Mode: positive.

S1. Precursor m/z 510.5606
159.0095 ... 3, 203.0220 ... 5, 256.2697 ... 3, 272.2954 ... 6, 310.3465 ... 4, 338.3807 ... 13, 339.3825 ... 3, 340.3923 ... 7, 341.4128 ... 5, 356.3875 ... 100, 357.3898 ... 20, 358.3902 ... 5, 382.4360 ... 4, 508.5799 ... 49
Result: Tentative composition C34H72NO+. A better scan would help confirm this. RT 683 s.

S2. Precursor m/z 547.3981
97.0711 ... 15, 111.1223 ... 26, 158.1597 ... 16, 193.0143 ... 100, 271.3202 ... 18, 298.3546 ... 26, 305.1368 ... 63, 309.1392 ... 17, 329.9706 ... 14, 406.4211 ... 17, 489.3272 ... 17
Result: Tentative composition C33H55O6+. Much of the strong signal is not assigned to this ion. RT 587 s.

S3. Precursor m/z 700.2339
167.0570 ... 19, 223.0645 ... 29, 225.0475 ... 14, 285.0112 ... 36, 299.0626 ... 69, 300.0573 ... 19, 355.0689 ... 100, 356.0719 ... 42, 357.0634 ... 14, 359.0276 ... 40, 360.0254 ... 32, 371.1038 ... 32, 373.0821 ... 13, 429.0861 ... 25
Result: Likely siloxane background ion. A better scan would help confirm this. (p = 0.93). RT 583 s.

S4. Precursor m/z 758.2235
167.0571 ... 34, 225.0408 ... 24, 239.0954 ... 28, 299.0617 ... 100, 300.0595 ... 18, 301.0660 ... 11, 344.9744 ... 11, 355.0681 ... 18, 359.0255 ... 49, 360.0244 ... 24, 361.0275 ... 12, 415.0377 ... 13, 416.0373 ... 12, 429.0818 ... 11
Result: Likely siloxane background ion. (p = 0.95). RT 588 s.

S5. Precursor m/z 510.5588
256.3017 ... 4, 338.3774 ... 11, 339.3805 ... 3, 356.3889 ... 100 C23H50NO+, 357.3903 ... 25, 508.5830 ... 33
Result: Tentative composition C34H72NO+. A better scan would help confirm this. (p = 0.71). RT 650 s.

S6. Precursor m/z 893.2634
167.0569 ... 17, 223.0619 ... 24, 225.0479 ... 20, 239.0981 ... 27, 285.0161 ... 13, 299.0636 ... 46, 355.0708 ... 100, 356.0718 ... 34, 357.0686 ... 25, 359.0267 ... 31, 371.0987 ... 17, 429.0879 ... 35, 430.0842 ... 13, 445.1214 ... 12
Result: Likely siloxane background ion. (p = 0.95). RT 565 s.

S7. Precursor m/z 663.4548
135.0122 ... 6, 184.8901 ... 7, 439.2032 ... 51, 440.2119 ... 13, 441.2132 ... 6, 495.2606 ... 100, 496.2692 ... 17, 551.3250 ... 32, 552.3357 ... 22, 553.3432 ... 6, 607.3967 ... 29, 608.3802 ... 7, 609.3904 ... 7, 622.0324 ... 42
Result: Ion C42H64O4P+, likely [M+H]+ of C42H63O4P; structure open. RT 502 s.

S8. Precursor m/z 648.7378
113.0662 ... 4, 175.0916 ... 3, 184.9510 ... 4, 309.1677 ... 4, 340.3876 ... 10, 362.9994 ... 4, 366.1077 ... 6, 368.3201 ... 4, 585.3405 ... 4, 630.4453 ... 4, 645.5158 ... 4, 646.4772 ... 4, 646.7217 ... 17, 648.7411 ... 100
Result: Tentative composition C45H94N+. RT 512 s.

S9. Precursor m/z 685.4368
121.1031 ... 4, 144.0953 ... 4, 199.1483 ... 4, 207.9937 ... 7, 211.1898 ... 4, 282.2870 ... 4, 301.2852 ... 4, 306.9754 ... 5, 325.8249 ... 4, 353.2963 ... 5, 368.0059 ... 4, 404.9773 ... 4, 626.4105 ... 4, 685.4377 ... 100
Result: The ion is C42H63NaO4P+. Another ion of the same compound would help confirm this. RT 501 s.

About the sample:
Mass spectrometer: maXis
This injection: run type: blank
Data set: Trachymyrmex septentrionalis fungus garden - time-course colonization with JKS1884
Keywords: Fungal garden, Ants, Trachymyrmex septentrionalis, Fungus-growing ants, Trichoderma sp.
